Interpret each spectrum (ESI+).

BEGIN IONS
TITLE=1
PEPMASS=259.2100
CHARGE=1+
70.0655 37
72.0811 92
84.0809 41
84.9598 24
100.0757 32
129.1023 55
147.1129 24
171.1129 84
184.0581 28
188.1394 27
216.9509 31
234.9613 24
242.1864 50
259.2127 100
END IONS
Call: Formula: undetermined. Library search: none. It comes off at 0.3 min.

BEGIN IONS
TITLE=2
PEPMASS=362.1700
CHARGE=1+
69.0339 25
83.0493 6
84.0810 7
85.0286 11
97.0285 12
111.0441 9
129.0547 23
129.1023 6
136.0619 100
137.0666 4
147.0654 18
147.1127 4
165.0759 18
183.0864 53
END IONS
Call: By mass alone: 85.0286 C4H5O2+, 84.0810 C5H10N+. Formula: undetermined. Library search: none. It comes off at 0.4 min.

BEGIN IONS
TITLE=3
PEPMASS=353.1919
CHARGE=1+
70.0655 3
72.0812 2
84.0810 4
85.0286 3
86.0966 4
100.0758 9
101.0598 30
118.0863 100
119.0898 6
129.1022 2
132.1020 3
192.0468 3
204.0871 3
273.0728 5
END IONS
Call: By mass alone: 118.0863 C5H12NO2+. Ranked ion formulas (unconfirmed): C14H29N2O8+ (score 0.21, explains 78%). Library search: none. It comes off at 0.4 min.

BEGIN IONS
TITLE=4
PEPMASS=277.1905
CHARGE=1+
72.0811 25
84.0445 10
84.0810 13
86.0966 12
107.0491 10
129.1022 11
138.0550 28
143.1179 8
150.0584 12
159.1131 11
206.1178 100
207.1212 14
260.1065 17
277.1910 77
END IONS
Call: Tentative composition C16H25N2O2+. Confidence 0.55. It comes off at 0.4 min.
Peak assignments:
277.1910 precursor
206.1178 C12H16NO2+
159.1131 C7H15N2O2+
143.1179 C7H15N2O+
138.0550 C7H8NO2+
129.1022 C6H13N2O+
107.0491 C7H7O+
86.0966 C5H12N+
84.0810 C5H10N+
84.0445 C4H6NO+
72.0811 C4H10N+

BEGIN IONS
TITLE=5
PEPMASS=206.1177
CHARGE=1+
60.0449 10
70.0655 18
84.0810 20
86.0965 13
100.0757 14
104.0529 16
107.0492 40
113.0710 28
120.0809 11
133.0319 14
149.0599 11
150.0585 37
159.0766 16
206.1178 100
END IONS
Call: Likely formula C12H15NO2 ([M+H]+, ion C12H16NO2+). Confidence 0.70. It comes off at 0.4 min.
Peak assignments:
206.1178 precursor
149.0599 C9H9O2+
120.0809 C8H10N+
107.0492 C7H7O+
100.0757 C5H10NO+
86.0965 C5H12N+
84.0810 C5H10N+
70.0655 C4H8N+
60.0449 C2H6NO+

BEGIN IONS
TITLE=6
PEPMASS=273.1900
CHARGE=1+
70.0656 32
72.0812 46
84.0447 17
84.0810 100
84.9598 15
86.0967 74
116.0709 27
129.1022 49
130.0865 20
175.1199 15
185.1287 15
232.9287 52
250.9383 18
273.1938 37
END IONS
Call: Tentative composition C12H25N4O3+. Confidence 0.51. It comes off at 0.7 min.
Peak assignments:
273.1938 precursor
185.1287 C9H17N2O2+
175.1199 C6H15N4O2+
130.0865 C6H12NO2+
129.1022 C6H13N2O+
116.0709 C5H10NO2+
86.0967 C5H12N+
84.0810 C5H10N+
84.0447 C4H6NO+
72.0812 C4H10N+
70.0656 C4H8N+

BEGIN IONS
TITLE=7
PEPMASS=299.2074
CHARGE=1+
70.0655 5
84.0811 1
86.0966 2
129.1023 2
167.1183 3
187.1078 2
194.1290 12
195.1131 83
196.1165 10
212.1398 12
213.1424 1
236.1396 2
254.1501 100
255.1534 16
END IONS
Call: Tentative composition C14H27N4O3+. Confidence 0.70. It comes off at 0.7 min.
Peak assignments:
254.1501 C12H20N3O3+
212.1398 C10H18N3O2+
195.1131 C10H15N2O2+
194.1290 C10H16N3O+
70.0655 C4H8N+

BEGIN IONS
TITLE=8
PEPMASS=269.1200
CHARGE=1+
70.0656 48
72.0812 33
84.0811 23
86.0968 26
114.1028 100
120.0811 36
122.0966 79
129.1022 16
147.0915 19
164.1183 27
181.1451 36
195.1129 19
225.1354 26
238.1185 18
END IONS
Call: Formula: undetermined. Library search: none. It comes off at 0.7 min.

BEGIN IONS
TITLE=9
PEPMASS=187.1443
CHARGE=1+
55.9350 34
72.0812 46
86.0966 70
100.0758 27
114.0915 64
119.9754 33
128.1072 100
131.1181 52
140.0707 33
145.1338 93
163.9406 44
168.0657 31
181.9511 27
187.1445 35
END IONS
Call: [M+H]+ of C9H18N2O2, probably N-(5-acetamidopentyl)acetamide, CC(=O)NCCCCCNC(C)=O. Likely class: Carboxylic acids and derivatives. Confidence 0.88. It comes off at 0.7 min.
Structure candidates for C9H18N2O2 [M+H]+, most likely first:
N-(5-acetamidopentyl)acetamide, CC(=O)NCCCCCNC(C)=O: 0.88
not listed: 0.12
Peak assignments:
187.1445 precursor
145.1338 C7H17N2O+
131.1181 C6H15N2O+
128.1072 C7H14NO+ (*CCCCCNC(C)=O)
114.0915 C6H12NO+ (*CCCCNC(C)=O)
100.0758 C5H10NO+ (*CCCNC(C)=O)
86.0966 C5H12N+
72.0812 C4H10N+

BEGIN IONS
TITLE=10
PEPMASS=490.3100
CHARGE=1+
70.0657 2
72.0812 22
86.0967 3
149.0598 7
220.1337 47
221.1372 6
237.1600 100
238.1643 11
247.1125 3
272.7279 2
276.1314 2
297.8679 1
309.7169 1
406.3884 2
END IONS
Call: By mass alone: 72.0812 C4H10N+. Ranked ion formulas (unconfirmed): C27H44N3O3S+ (score 0.13, explains 86%). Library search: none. It comes off at 0.8 min.

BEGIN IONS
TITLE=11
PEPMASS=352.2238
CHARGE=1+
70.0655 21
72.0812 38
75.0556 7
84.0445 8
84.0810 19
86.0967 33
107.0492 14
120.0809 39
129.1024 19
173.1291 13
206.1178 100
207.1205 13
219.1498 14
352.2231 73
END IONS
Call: Tentative composition C18H30N3O4+. This spectrum alone may not be enough to confirm it. Confidence 0.57. It comes off at 1.0 min.
Structure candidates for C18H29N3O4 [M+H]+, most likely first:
CC(=O)NCCCCNCCCNC(=O)CCc1ccc(O)c(O)c1 (in silico): 0.08
CC(=O)NCCCNCCCCNC(=O)CCc1ccc(O)c(O)c1 (in silico): 0.03
not listed: 0.89
Peak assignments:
352.2231 precursor
219.1498 C13H19N2O+
206.1178 C12H16NO2+
173.1291 C8H17N2O2+
129.1024 C6H13N2O+
120.0809 C8H10N+
107.0492 C7H7O+
86.0967 C5H12N+
84.0810 C5H10N+
84.0445 C4H6NO+
75.0556 C2H7N2O+
72.0812 C4H10N+
70.0655 C4H8N+

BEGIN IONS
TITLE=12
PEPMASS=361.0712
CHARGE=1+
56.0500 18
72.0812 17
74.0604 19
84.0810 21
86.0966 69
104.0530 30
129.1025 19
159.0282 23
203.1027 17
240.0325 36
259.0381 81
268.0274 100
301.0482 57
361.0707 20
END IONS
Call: By mass alone: 86.0966 C5H12N+, 84.0810 C5H10N+, 74.0604 C3H8NO+, 72.0812 C4H10N+, 56.0500 C3H6N+. Ranked ion formulas (unconfirmed): C13H17N2O8S+ (score 0.15, explains 97%). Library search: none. It comes off at 1.3 min.

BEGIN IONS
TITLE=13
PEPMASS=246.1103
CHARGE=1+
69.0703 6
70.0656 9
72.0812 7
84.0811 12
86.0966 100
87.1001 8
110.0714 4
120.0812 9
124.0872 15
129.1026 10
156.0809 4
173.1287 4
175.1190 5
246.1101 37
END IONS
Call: Tentative composition C12H17NNaO3+. Confidence 0.55. It comes off at 1.5 min.
Peak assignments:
246.1101 precursor
156.0809 C11H10N+
120.0812 C8H10N+
86.0966 C5H12N+
84.0811 C5H10N+
72.0812 C4H10N+
70.0656 C4H8N+
69.0703 C5H9+

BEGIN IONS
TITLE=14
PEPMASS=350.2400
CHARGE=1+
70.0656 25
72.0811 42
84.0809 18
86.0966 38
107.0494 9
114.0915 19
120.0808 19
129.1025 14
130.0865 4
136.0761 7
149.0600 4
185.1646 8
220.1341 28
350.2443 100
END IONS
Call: By mass alone: 120.0808 C8H10N+, 86.0966 C5H12N+, 84.0809 C5H10N+, 72.0811 C4H10N+, 70.0656 C4H8N+. Formula: undetermined. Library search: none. It comes off at 1.5 min.

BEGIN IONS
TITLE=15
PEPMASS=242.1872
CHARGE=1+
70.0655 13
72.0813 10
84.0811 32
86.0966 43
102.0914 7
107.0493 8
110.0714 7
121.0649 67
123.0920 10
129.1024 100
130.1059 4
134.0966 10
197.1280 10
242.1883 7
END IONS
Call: Tentative composition C12H24N3O2+. Likely class: Carboxylic acids and derivatives. A better scan would help confirm this. Confidence 0.89. It comes off at 1.5 min.
Structure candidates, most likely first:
isoleucyl-lysine, CCC(C)C(N)C(=O)NC(CCCCN)C(=O)O as [M+H-H2O]+: 0.08
3-(4-aminobutyl)-6-(2-methylpropyl)piperazine-2,5-dione, CC(C)CC1NC(=O)C(CCCCN)NC1=O as [M+H]+: 0.06
not listed: 0.86
Peak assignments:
242.1883 precursor
197.1280 C10H17N2O2+
134.0966 C9H12N+
129.1024 C6H13N2O+
123.0920 C7H11N2+
121.0649 C8H9O+
110.0714 C5H8N3+
107.0493 C7H7O+
102.0914 C5H12NO+
86.0966 C5H12N+
84.0811 C5H10N+
72.0813 C4H10N+
70.0655 C4H8N+

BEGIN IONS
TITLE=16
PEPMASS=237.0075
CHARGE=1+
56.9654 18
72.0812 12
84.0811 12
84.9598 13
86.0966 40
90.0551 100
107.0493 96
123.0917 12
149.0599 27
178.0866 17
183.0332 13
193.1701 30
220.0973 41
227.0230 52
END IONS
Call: Formula: undetermined. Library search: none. It comes off at 1.5 min.

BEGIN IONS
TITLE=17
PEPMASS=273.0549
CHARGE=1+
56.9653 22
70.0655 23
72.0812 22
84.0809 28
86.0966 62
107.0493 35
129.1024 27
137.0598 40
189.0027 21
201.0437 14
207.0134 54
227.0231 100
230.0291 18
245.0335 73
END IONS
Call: By mass alone: 84.0809 C5H10N+, 72.0812 C4H10N+, 70.0655 C4H8N+. Formula: undetermined. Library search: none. It comes off at 1.5 min.

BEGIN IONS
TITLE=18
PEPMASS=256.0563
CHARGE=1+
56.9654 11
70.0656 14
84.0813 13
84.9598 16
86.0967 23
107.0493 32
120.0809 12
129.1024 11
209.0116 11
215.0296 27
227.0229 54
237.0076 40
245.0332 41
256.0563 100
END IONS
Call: By mass alone: 120.0809 C8H10N+, 70.0656 C4H8N+. Formula: undetermined. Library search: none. It comes off at 1.5 min.

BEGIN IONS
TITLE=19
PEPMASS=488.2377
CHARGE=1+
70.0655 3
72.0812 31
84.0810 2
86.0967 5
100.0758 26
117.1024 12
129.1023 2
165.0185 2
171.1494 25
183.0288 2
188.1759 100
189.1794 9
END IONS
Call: By mass alone: 117.1024 C5H13N2O+, 86.0967 C5H12N+, 72.0812 C4H10N+. Formula: undetermined. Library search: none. It comes off at 1.6 min.

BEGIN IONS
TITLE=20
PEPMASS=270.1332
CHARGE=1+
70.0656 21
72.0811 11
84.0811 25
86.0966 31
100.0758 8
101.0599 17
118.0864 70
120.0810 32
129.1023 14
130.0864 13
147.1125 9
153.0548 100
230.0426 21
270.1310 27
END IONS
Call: Likely formula C13H19NO5 ([M+H]+, ion C13H20NO5+). Confidence 0.79. It comes off at 1.6 min.
Peak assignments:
270.1310 precursor
153.0548 C8H9O3+
130.0864 C6H12NO2+
120.0810 C8H10N+
118.0864 C5H12NO2+
101.0599 C5H9O2+
100.0758 C5H10NO+
86.0966 C5H12N+
84.0811 C5H10N+
72.0811 C4H10N+
70.0656 C4H8N+

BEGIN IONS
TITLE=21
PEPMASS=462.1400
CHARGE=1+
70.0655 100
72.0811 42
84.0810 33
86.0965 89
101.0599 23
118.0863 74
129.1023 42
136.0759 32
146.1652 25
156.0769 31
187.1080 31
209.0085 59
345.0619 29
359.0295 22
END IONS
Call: By mass alone: 146.1652 C7H20N3+, 118.0863 C5H12NO2+, 86.0965 C5H12N+, 84.0810 C5H10N+, 72.0811 C4H10N+, 70.0655 C4H8N+. Ranked ion formulas (unconfirmed): C14H28N3O12S+ (score 0.11, explains 100%). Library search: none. It comes off at 1.7 min.

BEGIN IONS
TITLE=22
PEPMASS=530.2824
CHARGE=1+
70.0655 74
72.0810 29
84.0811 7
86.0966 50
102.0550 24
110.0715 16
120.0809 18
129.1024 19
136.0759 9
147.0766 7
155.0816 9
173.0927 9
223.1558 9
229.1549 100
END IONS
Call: Likely formula C23H39N5O9 ([M+H]+, ion C23H40N5O9+). Likely class: Polypeptides. Confidence 0.90. It comes off at 1.8 min.
Peak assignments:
229.1549 C11H21N2O3+
173.0927 C7H13N2O3+
155.0816 C7H11N2O2+
147.0766 C5H11N2O3+
136.0759 C8H10NO+
129.1024 C6H13N2O+
120.0809 C8H10N+
110.0715 C5H8N3+
102.0550 C4H8NO2+
86.0966 C5H12N+
84.0811 C5H10N+
72.0810 C4H10N+
70.0655 C4H8N+

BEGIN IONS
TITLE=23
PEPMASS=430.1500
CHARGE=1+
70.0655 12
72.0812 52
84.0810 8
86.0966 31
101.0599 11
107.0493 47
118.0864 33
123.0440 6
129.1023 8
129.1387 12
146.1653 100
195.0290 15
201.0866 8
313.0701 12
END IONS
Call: By mass alone: 146.1653 C7H20N3+, 129.1387 C7H17N2+, 118.0864 C5H12NO2+, 86.0966 C5H12N+, 84.0810 C5H10N+, 72.0812 C4H10N+, 70.0655 C4H8N+. Formula: undetermined. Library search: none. It comes off at 1.9 min.

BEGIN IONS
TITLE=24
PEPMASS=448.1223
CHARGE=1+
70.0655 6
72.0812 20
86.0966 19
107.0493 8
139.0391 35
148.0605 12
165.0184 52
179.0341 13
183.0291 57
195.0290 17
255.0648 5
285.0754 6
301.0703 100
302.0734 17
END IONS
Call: Likely formula C21H21NO10 ([M+H]+, ion C21H22NO10+). Confidence 0.76. It comes off at 1.9 min.
Peak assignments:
301.0703 C16H13O6+
285.0754 C16H13O5+
255.0648 C15H11O4+
195.0290 C9H7O5+
183.0291 C8H7O5+
179.0341 C9H7O4+
165.0184 C8H5O4+
148.0605 C5H10NO4+
139.0391 C7H7O3+
107.0493 C7H7O+
86.0966 C5H12N+
72.0812 C4H10N+
70.0655 C4H8N+

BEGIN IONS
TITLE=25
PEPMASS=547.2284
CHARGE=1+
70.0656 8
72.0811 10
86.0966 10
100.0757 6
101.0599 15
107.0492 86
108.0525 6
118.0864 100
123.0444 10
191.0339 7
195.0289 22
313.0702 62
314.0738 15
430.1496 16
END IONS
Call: By mass alone: 118.0864 C5H12NO2+, 86.0966 C5H12N+, 72.0811 C4H10N+, 70.0656 C4H8N+. Ranked ion formulas (unconfirmed): C27H35N2O10+ (score 0.09, explains 97%). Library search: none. It comes off at 1.9 min.

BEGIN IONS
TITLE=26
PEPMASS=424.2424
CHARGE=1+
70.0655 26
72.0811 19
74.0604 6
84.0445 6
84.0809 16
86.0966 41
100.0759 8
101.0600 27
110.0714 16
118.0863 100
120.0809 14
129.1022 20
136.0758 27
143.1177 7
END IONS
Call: By mass alone: 120.0809 C8H10N+, 118.0863 C5H12NO2+, 86.0966 C5H12N+, 84.0809 C5H10N+, 84.0445 C4H6NO+, 74.0604 C3H8NO+, 72.0811 C4H10N+, 70.0655 C4H8N+. Formula: undetermined. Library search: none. It comes off at 2.0 min.

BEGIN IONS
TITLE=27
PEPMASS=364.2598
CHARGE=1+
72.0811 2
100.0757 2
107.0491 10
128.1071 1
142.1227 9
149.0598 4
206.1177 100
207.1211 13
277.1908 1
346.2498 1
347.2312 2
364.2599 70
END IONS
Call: Likely formula C20H33N3O3 ([M+H]+, ion C20H34N3O3+). Confidence 0.80. It comes off at 2.0 min.
Structure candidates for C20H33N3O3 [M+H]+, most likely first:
CCCC(=O)NCCCCNCCCNC(=O)CCc1ccc(O)cc1 (in silico): 0.17
not listed: 0.83
Peak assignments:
364.2599 precursor
206.1177 C12H16NO2+
149.0598 C9H9O2+
142.1227 C8H16NO+
107.0491 C7H7O+

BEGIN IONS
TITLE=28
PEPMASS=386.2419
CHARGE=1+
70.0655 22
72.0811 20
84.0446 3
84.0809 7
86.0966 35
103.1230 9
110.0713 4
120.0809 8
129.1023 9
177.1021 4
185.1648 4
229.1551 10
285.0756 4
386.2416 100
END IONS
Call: By mass alone: 120.0809 C8H10N+, 103.1230 C5H15N2+, 86.0966 C5H12N+, 84.0809 C5H10N+, 84.0446 C4H6NO+, 72.0811 C4H10N+, 70.0655 C4H8N+. Formula: undetermined. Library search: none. It comes off at 2.1 min.

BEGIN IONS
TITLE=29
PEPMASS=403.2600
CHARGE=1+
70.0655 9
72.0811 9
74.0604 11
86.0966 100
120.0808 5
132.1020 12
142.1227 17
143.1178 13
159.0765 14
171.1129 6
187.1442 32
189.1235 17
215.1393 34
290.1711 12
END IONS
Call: Ranked ion formulas (unconfirmed): C23H35N2O4+ (score 0.57, explains 92%). If right, neutral C23H34N2O4, [M+H]+. If C23H35N2O4+: fragments: 215.1393 C10H19N2O3+, 189.1235 C8H17N2O3+, 187.1442 C9H19N2O2+, 171.1129 C8H15N2O2+, 159.0765 C6H11N2O3+, 143.1178 C7H15N2O+, 142.1227 C8H16NO+, 132.1020 C6H14NO2+, 120.0808 C8H10N+, 86.0966 C5H12N+, 74.0604 C3H8NO+, 72.0811 C4H10N+, 70.0655 C4H8N+. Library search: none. It comes off at 2.1 min.

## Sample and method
Organism or sample type: Rattus norvegicus
Mass spectrometer: Q Exactive
Material: feces
Data set: ONR RatStudy
